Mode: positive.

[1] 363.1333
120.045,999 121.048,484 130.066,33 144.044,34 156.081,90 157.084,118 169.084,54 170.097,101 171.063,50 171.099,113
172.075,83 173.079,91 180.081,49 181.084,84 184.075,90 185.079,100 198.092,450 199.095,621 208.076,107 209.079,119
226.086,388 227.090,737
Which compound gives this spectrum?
Ion formula probably C21H19N2O4+. Eluted at 11.0 min.

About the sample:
Species: Caenorhabditis elegans
Acquired on: Q Exactive HF
Genotype: wild type (N2)
Material: spent medium (exo-metabolome)
Method: MS2 acquisition: inc1
Title: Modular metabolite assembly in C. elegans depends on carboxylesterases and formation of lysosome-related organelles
